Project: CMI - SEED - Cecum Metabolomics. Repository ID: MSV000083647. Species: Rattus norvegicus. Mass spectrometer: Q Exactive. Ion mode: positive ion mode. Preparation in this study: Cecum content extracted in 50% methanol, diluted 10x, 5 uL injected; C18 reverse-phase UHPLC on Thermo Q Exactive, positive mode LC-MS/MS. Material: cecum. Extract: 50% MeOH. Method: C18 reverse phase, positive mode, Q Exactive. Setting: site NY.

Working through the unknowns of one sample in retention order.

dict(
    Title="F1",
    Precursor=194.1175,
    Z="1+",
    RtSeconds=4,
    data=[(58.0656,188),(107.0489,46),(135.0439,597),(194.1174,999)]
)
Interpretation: [M]+ of C11H16NO2; best candidate, uncertain: (4-carboxyphenyl)methyl-trimethylazanium, C[N+](C)(C)Cc1ccc(C(=O)O)cc1.
Annotated peaks: 194.1174 precursor; 135.0439 C8H7O2+ (loss of C3H9N); 107.0489 C7H7O+ (loss of C4H9NO); 58.0656 C3H8N+
Structure candidates for C11H16NO2 [M]+, most likely first: (4-carboxyphenyl)methyl-trimethylazanium, C[N+](C)(C)Cc1ccc(C(=O)O)cc1 0.58; (3-carboxyphenyl)methyl-trimethylazanium, C[N+](C)(C)Cc1cccc(C(=O)O)c1 0.06; other 0.36

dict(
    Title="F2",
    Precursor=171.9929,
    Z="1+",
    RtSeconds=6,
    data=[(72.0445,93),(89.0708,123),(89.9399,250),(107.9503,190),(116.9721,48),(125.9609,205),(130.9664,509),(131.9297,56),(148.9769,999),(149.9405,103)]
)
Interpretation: Likely inorganic or metal-containing ion.

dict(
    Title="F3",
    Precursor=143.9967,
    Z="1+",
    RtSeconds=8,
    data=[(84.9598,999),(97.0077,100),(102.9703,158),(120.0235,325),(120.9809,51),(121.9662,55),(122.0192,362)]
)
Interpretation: Likely inorganic or metal-containing ion. This scan alone may not settle the call.

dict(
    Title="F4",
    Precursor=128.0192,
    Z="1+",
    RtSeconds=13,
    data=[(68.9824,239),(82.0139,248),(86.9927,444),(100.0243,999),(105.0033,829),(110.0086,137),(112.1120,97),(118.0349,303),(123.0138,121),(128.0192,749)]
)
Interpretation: Likely magnesium adduct ion: MgC3H6NO3+.

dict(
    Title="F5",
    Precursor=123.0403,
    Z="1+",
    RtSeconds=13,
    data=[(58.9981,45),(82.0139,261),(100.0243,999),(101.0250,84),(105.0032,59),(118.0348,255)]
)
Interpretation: Likely magnesium adduct ion: MgC4H7N2O+.

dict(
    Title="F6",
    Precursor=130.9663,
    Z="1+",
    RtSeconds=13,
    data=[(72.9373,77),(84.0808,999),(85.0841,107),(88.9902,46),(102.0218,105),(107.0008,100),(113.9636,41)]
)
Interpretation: Likely iron adduct ion: FeC2H5NO2+. This scan alone may not settle the call.

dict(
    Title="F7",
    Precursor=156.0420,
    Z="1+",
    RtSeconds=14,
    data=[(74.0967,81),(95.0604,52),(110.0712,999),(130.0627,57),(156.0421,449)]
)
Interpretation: Likely inorganic or metal-containing ion. This scan alone may not settle the call.

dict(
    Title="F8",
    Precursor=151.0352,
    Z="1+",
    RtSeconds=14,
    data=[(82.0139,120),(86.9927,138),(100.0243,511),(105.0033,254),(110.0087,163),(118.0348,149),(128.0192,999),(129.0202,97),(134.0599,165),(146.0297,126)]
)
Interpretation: Likely magnesium adduct ion: MgC5H7N2O2+.

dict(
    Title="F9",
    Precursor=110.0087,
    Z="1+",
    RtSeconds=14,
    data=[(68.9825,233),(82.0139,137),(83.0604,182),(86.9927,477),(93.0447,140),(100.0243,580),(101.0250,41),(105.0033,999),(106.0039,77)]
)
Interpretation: Likely magnesium adduct ion: MgC3H4NO2+.

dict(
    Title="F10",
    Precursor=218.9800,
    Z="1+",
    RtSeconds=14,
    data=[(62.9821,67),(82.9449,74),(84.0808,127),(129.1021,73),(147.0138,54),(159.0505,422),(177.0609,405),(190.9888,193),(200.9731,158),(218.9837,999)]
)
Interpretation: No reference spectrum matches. No formula scored well.

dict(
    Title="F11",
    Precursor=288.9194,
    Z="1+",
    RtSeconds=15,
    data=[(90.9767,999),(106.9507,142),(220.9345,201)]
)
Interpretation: Likely inorganic or metal-containing ion.

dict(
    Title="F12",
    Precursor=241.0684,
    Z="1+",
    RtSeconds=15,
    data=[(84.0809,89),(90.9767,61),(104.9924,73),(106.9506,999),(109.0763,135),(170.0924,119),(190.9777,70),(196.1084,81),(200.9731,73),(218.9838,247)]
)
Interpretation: Composition C9H14NaO6+; not identified further. This scan alone may not settle the call. Much of the strong signal is not assigned to this ion.

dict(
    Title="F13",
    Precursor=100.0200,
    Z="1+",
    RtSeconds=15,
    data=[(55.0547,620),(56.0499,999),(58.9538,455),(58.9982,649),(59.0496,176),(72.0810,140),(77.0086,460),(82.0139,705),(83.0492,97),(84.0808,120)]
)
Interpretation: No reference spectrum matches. No formula scored well.

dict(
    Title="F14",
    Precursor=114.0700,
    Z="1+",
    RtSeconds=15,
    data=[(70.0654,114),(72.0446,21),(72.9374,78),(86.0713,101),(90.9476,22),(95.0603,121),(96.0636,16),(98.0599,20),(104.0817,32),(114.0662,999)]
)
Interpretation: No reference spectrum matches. No formula scored well.

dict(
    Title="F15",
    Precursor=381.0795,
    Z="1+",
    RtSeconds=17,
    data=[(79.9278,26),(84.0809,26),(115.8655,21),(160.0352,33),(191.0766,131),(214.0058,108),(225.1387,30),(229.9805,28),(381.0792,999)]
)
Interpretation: Likely inorganic or metal-containing ion. This scan alone may not settle the call.

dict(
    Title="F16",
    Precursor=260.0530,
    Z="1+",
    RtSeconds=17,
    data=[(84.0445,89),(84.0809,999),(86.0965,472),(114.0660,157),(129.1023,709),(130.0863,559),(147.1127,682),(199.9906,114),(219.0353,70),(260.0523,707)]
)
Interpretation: Best ion formula, uncertain: C11H11NNaO5+. This ion alone may not settle the call.

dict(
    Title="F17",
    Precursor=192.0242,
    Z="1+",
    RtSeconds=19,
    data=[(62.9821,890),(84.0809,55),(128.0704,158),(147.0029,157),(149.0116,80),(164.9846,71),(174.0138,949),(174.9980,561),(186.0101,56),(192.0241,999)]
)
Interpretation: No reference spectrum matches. No formula scored well. Losses from the precursor: NH3 to 174.9980, H2O to 174.0138, CH3NO to 147.0029, C5H7NO3 to 62.9821.

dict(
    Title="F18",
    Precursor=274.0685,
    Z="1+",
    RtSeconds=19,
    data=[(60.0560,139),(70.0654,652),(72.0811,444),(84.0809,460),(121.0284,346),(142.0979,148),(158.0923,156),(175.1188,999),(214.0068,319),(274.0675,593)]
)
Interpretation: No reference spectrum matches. No formula scored well. Small ions: 84.0809 C5H10N+, 72.0811 C4H10N+, 70.0654 C4H8N+. Possible markers: 84.0809 (lysine or pipecolate immonium), 70.0654 (proline immonium).

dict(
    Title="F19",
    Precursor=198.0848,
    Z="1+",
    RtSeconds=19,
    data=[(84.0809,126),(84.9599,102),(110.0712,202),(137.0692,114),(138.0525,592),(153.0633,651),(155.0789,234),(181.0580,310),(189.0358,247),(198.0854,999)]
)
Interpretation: [M+Na]+ of C6H13N3O3, probably Citrulline, NC(=O)NCCCC(N)C(=O)O. Class: Carboxylic acids and derivatives.
Annotated peaks: 198.0854 precursor; 181.0580 C6H10N2NaO3+ (loss of NH3); 155.0789 C5H12N2NaO2+ (loss of HNCO); 153.0633 C5H10N2NaO2+ (loss of CH3NO); 138.0525 C5H9NNaO2+ (loss of CH4N2O); 137.0692 C5H10N2NaO+ (loss of CH3NO2); 110.0712 C5H8N3+ (loss of CH5NaO3); 84.0809 C5H10N+
Structure candidates for C6H13N3O3 [M+Na]+, most likely first: Citrulline, NC(=O)NCCCC(N)C(=O)O 0.86; other 0.14

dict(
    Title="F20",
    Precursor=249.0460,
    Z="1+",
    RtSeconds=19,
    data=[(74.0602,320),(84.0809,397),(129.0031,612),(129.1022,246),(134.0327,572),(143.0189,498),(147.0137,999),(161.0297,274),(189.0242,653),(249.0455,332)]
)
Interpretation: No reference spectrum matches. No formula scored well. Losses from the precursor: C2H4O2 to 189.0242.

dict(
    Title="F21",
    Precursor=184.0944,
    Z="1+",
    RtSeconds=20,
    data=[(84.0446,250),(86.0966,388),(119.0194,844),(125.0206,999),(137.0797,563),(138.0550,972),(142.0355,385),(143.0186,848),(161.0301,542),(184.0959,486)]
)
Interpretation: Composition C7H15NNaO3+; not identified further. This scan alone may not settle the call.

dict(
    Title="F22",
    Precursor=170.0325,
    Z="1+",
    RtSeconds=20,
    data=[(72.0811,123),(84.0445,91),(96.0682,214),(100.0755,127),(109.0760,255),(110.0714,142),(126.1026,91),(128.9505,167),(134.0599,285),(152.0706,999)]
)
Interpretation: Likely inorganic or metal-containing ion. This scan alone may not settle the call.

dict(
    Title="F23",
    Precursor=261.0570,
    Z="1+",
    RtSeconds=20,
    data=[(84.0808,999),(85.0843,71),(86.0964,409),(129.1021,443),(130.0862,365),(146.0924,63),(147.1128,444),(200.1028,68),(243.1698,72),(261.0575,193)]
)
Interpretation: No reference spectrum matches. Tentative formulas, best first: C6H17N2O5S2+ 0.10.

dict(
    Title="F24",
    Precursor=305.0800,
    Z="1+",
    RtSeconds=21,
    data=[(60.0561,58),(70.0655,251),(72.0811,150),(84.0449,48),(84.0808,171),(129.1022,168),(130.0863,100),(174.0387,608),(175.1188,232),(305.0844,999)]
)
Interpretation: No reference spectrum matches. No formula scored well. Small ions: 130.0863 C6H12NO2+, 129.1022 C6H13N2O+, 84.0808 C5H10N+, 84.0449 C4H6NO+, 72.0811 C4H10N+, 70.0655 C4H8N+. Possible markers: 84.0808 (lysine or pipecolate immonium), 70.0655 (proline immonium).

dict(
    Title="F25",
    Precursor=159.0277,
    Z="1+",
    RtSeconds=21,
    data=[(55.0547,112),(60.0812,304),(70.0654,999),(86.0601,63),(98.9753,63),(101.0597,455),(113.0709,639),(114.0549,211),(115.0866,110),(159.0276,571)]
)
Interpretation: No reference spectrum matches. No formula scored well. Small ions: 55.0547 C4H7+.

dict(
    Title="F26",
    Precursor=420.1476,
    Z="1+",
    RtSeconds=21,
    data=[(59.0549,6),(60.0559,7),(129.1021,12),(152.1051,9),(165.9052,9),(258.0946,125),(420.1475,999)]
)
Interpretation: C15H27NNaO11+; most likely C15H27NO11 as [M+Na]+. No structure assigned. This scan alone may not settle the call.
Annotated peaks: 420.1475 precursor; 258.0946 C9H17NNaO6+; 152.1051 C7H15NNaO+

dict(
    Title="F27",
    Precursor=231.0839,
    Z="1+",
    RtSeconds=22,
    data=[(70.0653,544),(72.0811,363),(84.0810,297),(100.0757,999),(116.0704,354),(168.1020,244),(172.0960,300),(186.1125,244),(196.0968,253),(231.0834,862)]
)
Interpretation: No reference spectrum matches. No formula scored well. Small ions: 100.0757 C5H10NO+, 84.0810 C5H10N+, 72.0811 C4H10N+, 70.0653 C4H8N+. Possible markers: 84.0810 (lysine or pipecolate immonium), 70.0653 (proline immonium).

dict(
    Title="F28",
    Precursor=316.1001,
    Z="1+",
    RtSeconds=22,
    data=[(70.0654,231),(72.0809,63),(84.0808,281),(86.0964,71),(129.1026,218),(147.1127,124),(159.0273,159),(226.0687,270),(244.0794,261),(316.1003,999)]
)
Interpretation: [M+Na]+ of C11H19NO8, probably N-Acetylmuramic Acid, CC(=O)NC1C(O)OC(CO)C(O)C1OC(C)C(=O)O. Class: Organooxygen compounds.
Annotated peaks: 316.1003 precursor; 244.0794 C8H15NNaO6+ (loss of C3H4O2); 226.0687 C8H13NNaO5+ (loss of C3H6O3); 86.0964 C5H12N+; 84.0808 C5H10N+; 72.0809 C4H10N+; 70.0654 C4H8N+
Structure candidates for C11H19NO8 [M+Na]+, most likely first: N-Acetylmuramic Acid, CC(=O)NC1C(O)OC(CO)C(O)C1OC(C)C(=O)O 0.86; other 0.14

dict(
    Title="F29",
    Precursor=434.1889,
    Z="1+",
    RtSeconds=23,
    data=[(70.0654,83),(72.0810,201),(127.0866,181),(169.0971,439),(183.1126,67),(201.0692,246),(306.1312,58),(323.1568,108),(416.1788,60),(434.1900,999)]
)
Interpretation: C17H32N5O4S2+; most likely C17H31N5O4S2 as [M+H]+. No structure assigned. Class: Carboxylic acids and derivatives.
Annotated peaks: 434.1900 precursor; 416.1788 C17H30N5O3S2+ (loss of H2O); 323.1568 C12H27N4O2S2+; 183.1126 C9H15N2O2+; 169.0971 C8H13N2O2+; 127.0866 C6H11N2O+; 72.0810 C4H10N+; 70.0654 C4H8N+

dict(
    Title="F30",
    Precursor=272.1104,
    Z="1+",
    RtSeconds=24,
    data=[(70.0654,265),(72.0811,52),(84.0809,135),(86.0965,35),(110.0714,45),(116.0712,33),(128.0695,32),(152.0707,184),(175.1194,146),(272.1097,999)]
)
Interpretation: Best ion formula, uncertain: C10H19NNaO6+. This ion alone may not settle the call.
Annotated peaks: 272.1097 precursor; 152.0707 C8H10NO2+; 128.0695 C6H10NO2+; 116.0712 C5H10NO2+; 86.0965 C5H12N+; 84.0809 C5H10N+; 72.0811 C4H10N+; 70.0654 C4H8N+
